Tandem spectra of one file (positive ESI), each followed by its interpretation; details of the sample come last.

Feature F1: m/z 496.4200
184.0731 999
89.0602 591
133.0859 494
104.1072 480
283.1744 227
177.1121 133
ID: Low-mass fragments fit 104.1072 C5H14NO+, 89.0602 C4H9O2+. Commonly read as 104.1072 (choline), 89.0602 (polyethylene glycol unit), though other structures fit. RT 1312 s.

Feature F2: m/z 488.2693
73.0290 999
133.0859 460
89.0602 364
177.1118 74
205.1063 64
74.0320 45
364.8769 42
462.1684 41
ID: Low-mass fragments fit 89.0602 C4H9O2+, 73.0290 C3H5O2+. Commonly read as 89.0602 (polyethylene glycol unit), though other structures fit. RT 1306 s.

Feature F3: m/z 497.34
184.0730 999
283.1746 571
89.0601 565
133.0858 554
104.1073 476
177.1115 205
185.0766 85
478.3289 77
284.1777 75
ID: Low-mass fragments fit 104.1073 C5H14NO+, 89.0601 C4H9O2+. Commonly read as 104.1073 (choline), 89.0601 (polyethylene glycol unit), though other structures fit. RT 1304 s.

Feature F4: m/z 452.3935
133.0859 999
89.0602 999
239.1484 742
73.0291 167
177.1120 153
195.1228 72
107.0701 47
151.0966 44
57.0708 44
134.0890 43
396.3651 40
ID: Low-mass fragments fit 89.0602 C4H9O2+, 73.0291 C3H5O2+. Commonly read as 89.0602 (polyethylene glycol unit), though other structures fit. RT 1318 s.

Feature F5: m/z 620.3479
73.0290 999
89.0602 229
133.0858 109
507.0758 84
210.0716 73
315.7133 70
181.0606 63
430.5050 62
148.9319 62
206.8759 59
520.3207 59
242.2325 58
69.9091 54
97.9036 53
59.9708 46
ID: Low-mass fragments fit 89.0602 C4H9O2+, 73.0290 C3H5O2+. Commonly read as 89.0602 (polyethylene glycol unit), though other structures fit. RT 1312 s.

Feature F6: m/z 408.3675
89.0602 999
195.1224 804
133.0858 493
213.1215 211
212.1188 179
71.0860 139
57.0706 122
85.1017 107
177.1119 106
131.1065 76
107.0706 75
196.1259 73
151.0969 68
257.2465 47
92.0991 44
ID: Low-mass fragments fit 151.0969 C6H15O4+, 107.0706 C4H11O3+, 89.0602 C4H9O2+, 85.1017 C6H13+, 71.0860 C5H11+, 57.0706 C4H9+. Commonly read as 89.0602 (polyethylene glycol unit), though other structures fit. RT 1310 s.

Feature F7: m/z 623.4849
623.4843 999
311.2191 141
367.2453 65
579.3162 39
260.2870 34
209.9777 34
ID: No confident match or formula. RT 1312 s.

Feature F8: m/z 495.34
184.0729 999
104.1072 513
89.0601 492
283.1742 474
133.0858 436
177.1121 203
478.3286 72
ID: Low-mass fragments fit 104.1072 C5H14NO+, 89.0601 C4H9O2+. Commonly read as 104.1072 (choline), 89.0601 (polyethylene glycol unit), though other structures fit. RT 1316 s.

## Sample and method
Organism: Theonella swinhoei
Mass spectrometer: Q Exactive
Preparation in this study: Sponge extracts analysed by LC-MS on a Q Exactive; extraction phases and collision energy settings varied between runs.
Material: sponge tissue
Data set: Theonella swinhoei (white chemotype)
Accession: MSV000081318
